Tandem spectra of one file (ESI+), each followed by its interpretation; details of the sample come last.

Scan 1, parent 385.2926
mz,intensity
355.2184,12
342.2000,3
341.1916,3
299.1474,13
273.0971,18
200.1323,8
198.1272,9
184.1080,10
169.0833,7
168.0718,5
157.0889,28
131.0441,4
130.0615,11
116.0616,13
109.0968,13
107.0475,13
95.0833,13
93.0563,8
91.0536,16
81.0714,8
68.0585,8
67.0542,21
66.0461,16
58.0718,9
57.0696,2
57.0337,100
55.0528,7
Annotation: [M+Na]+ of C20H42O5; a weak lead is 3,6,9,12-Tetraoxatetracosan-1-ol, CCCCCCCCCCCCOCCOCCOCCOCCO or something close to it. This ion alone may not settle the call. Confidence 0.65. Retention 2.6 min.
Peaks: 55.0528 = C4H7+; 57.0337 = C3H5O+; 67.0542 = C5H7+; 91.0536 = C7H7+; 169.0833 = C7H14NaO3+

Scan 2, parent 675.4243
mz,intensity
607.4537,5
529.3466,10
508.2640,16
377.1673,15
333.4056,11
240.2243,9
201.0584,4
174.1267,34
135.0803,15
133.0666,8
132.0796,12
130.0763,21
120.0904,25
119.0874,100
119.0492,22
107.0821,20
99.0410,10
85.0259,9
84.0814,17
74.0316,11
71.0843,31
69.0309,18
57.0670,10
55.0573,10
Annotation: Small ions: 84.0814 C5H10N+, 71.0843 C5H11+. Possible markers: 84.0814 (lysine or pipecolate immonium). Retention 3.1 min.

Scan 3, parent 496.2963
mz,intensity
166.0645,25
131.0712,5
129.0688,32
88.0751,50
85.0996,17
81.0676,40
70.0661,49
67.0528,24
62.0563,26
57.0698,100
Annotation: Ion formula probably C28H44NNaO3P+. This ion alone may not settle the call. Confidence 0.77. Retention 2.9 min.
Peaks: 57.0698 = C4H9+; 70.0661 = C4H8N+; 85.0996 = C6H13+; 129.0688 = C10H9+; 166.0645 = C12H8N+

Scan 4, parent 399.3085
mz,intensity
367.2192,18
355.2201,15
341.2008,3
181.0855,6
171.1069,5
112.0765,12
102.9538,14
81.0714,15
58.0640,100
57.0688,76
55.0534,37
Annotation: Small ions: 112.0765 C6H10NO+, 58.0640 C3H8N+, 57.0688 C4H9+, 55.0534 C4H7+. Retention 2.7 min.

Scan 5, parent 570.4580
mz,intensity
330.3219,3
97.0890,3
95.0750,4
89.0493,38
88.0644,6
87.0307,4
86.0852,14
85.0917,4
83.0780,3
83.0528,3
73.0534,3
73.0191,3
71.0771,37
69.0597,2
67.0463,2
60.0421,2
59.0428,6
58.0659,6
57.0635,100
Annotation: Composition C29H64NO9+; not identified further. This scan alone may not settle the call. Some main peaks are unassigned, so the spectrum may be mixed. Retention 2.6 min.

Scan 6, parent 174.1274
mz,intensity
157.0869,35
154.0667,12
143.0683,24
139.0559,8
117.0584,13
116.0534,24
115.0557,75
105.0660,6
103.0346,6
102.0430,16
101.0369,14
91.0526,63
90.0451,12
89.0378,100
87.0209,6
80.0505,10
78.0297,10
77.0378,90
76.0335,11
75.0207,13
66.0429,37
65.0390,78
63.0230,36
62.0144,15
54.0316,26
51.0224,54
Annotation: Tentatively 2,2,4-Trimethyl-1,2-dihydroquinoline, CC1=CC(C)(C)Nc2ccccc21 (C12H15N, [M+H]+). Confidence 0.54. Retention 2.8 min.
Chance of each structure for C12H15N [M+H]+: 2,2,4-Trimethyl-1,2-dihydroquinoline, CC1=CC(C)(C)Nc2ccccc21, p=54%; other, p=46%
Peaks: 51.0224 = C4H3+; 63.0230 = C5H3+; 65.0390 = C5H5+; 77.0378 = C6H5+ loss of C6H11N; 80.0505 = C5H6N+ loss of C7H10; 89.0378 = C7H5+ loss of C5H11N; 91.0526 = C7H7+ loss of C5H9N; 101.0369 = C8H5+ loss of C4H11N

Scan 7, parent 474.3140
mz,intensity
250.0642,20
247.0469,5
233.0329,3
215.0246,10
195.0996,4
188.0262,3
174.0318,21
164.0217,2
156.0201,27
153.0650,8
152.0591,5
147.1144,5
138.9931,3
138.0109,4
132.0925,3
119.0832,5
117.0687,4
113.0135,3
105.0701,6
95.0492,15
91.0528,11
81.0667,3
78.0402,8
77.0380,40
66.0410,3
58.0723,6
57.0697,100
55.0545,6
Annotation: Ion formula probably C28H45NO3P+. Likely class: Benzene and substituted derivatives. Confidence 0.79. Retention 2.9 min.
Chance of each structure for C28H44NO3P [M+H]+: CC(C)(C)c1ccc(OP(N)(=O)Oc2ccc(C(C)(C)C)cc2C(C)(C)C)c(C(C)(C)C)c1 (in silico), p=15%; other, p=85%
Peaks: 55.0545 = C4H7+; 57.0697 = C4H9+; 77.0380 = C6H5+; 91.0528 = C7H7+; 105.0701 = C8H9+

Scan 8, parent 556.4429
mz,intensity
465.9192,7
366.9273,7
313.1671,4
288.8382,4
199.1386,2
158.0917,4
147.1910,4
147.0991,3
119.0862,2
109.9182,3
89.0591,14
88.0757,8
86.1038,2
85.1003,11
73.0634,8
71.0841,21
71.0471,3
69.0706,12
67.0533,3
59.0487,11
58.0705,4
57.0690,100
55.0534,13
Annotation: [M+NH4]+ of C28H58O9; a weak lead is Octaethylene glycol monododecyl ether, CCCCCCCCCCCCOCCOCCOCCOCCOCCOCCOCCOCCO or something close to it. Likely class: Organooxygen compounds. Confidence 0.68. Retention 2.5 min.
Chance of each structure for C28H58O9 [M+NH4]+: Octaethylene glycol monododecyl ether, CCCCCCCCCCCCOCCOCCOCCOCCOCCOCCOCCOCCO, p=68%; CCCCCCCCCCOCCOCCOCCOCCOCCOCCOCCOCCOCC, p=3%; other, p=29%
Peaks: 55.0534 = C4H7+; 57.0690 = C4H9+; 59.0487 = C3H7O+; 69.0706 = C5H9+; 71.0841 = C5H11+; 73.0634 = C4H9O+; 85.1003 = C6H13+; 89.0591 = C4H9O2+

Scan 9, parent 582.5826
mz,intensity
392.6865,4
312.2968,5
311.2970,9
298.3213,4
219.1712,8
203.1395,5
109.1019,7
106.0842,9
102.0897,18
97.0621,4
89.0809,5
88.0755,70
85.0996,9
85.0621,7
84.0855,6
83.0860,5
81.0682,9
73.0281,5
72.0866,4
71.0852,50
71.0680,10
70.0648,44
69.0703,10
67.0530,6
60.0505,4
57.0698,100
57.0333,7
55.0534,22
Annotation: Formula candidates: C37H76NO3+ 0.56. Top candidate: [M+H]+ of C37H75NO3. Under C37H76NO3+: peaks explained: 109.1019 C8H13+, 102.0897 C5H12NO+, 88.0755 C4H10NO+, 85.0996 C6H13+, 83.0860 C6H11+, 81.0682 C6H9+, 73.0281 C3H5O2+, 71.0852 C5H11+, 70.0648 C4H8N+, 69.0703 C5H9+, 67.0530 C5H7+, 57.0698 C4H9+, 57.0333 C3H5O+, 55.0534 C4H7+. Retention 2.8 min.

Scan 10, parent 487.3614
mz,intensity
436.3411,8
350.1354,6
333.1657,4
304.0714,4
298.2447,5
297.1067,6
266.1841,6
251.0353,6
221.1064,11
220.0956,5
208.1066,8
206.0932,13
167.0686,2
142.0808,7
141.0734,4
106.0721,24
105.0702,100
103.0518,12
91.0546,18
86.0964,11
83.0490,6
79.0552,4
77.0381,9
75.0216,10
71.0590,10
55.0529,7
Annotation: Small ions: 105.0702 C8H9+, 91.0546 C7H7+, 86.0964 C5H12N+, 71.0590 C3H7N2+, 55.0529 C4H7+. Possible markers: 91.0546 (benzyl or tropylium). Retention 2.7 min.

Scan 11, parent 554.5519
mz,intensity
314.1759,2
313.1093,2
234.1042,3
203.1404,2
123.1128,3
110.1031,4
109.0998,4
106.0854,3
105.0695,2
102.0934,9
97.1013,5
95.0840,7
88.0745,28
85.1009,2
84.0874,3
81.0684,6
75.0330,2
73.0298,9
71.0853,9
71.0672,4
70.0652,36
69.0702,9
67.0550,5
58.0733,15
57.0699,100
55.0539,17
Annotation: Ion formula probably C35H72NO3+. Confidence 0.88. Retention 2.8 min.
Peaks: 55.0539 = C4H7+; 57.0699 = C4H9+; 67.0550 = C5H7+; 69.0702 = C5H9+; 71.0853 = C5H11+; 73.0298 = C3H5O2+; 81.0684 = C6H9+; 95.0840 = C7H11+; 97.1013 = C7H13+

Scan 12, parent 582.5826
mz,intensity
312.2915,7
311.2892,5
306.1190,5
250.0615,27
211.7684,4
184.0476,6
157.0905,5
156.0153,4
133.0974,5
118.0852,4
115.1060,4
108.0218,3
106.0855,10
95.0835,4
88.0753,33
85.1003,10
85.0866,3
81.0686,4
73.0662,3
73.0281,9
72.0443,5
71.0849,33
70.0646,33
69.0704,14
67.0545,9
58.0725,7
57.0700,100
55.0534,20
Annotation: Small ions: 106.0855 C4H12NO2+, 88.0753 C4H10NO+, 85.1003 C6H13+, 73.0281 C3H5O2+, 71.0849 C5H11+, 70.0646 C4H8N+, 69.0704 C5H9+, 67.0545 C5H7+, 57.0700 C4H9+, 55.0534 C4H7+. Possible markers: 70.0646 (proline immonium). Formula candidates: C37H76NO3+ 0.49. Retention 3.5 min.

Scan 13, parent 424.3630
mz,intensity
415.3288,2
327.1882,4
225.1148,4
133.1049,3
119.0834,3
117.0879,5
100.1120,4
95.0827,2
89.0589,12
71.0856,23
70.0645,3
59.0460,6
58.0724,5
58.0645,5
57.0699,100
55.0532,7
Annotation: [M+NH4]+ of C22H46O6; a weak lead is Laureth-5, CCCCCCCCCCCCOCCOCCOCCOCCOCCO or something close to it. Likely class: Organooxygen compounds. Confidence 0.53. Retention 2.6 min.
Chance of each structure for C22H46O6 [M+NH4]+: Laureth-5, CCCCCCCCCCCCOCCOCCOCCOCCOCCO, p=53%; CCCCCCCCC(C)CCOCCOCCOCCOCCOCCO, p=5%; CCCCCCC(C)CCCCOCCOCCOCCOCCOCCO, p=4%; CCCCCC(C)CCCCCOCCOCCOCCOCCOCCO, p=4%; other, p=34%
Peaks: 55.0532 = C4H7+; 57.0699 = C4H9+; 71.0856 = C5H11+

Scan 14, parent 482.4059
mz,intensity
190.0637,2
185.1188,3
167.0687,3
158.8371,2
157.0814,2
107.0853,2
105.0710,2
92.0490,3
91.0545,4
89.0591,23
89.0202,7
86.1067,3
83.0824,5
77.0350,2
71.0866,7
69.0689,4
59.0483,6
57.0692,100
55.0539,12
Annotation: Ion C25H56NO7+, likely [M+NH4]+ of C25H52O7; structure open. Likely class: Organooxygen compounds. Confidence 0.88. Retention 2.7 min.
Chance of each structure for C25H52O7 [M+NH4]+: CCCCCCCCCCCCCOCCOCCOCCOCCOCCOCCO, p=7%; CC(C)CCCCCCCCCCOCCOCCOCCOCCOCCOCCO, p=5%; CCCCCCCOCCOCCOCCOCCOCCOCCOCCCCCC, p=3%; other, p=85%
Peaks: 55.0539 = C4H7+; 57.0692 = C4H9+; 59.0483 = C3H7O+; 69.0689 = C5H9+; 71.0866 = C5H11+; 91.0545 = C7H7+

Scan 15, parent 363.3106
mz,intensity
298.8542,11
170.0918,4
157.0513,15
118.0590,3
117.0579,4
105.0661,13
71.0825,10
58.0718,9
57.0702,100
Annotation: [M+H]+ of C20H42O5; a weak lead is 3,6,9,12-Tetraoxatetracosan-1-ol, CCCCCCCCCCCCOCCOCCOCCOCCO or something close to it. This scan alone may not settle the call. Confidence 0.67. Retention 2.6 min.
Chance of each structure for C20H42O5 [M+H]+: 3,6,9,12-Tetraoxatetracosan-1-ol, CCCCCCCCCCCCOCCOCCOCCOCCO, p=38%; other, p=62%
Peaks: 57.0702 = C4H9+

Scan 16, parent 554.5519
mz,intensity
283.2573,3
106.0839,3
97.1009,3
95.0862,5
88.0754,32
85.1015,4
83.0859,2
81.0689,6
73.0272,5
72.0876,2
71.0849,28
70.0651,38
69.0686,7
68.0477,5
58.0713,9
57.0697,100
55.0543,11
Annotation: Ion formula probably C35H72NO3+. Confidence 0.88. Retention 3.5 min.
Peaks: 55.0543 = C4H7+; 57.0697 = C4H9+; 69.0686 = C5H9+; 71.0849 = C5H11+; 73.0272 = C3H5O2+; 81.0689 = C6H9+; 95.0862 = C7H11+

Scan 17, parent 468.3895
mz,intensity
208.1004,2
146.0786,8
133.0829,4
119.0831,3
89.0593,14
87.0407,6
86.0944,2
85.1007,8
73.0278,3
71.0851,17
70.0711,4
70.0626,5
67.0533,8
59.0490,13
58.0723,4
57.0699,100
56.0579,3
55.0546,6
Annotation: [M+NH4]+ of C24H50O7; a weak lead is Hexaethylene glycol monododecyl ether, CCCCCCCCCCCCOCCOCCOCCOCCOCCOCCO or something close to it. Likely class: Organooxygen compounds. This scan alone may not settle the call. Confidence 0.50. Retention 2.6 min.
Chance of each structure for C24H50O7 [M+NH4]+: Hexaethylene glycol monododecyl ether, CCCCCCCCCCCCOCCOCCOCCOCCOCCOCCO, p=50%; other, p=50%
Peaks: 55.0546 = C4H7+; 57.0699 = C4H9+; 59.0490 = C3H7O+; 67.0533 = C5H7+; 71.0851 = C5H11+; 85.1007 = C6H13+

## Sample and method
Organism: Antarctic bacteria
Mass spectrometer: Agilent QTOF
Medium: ISP4
Dataset: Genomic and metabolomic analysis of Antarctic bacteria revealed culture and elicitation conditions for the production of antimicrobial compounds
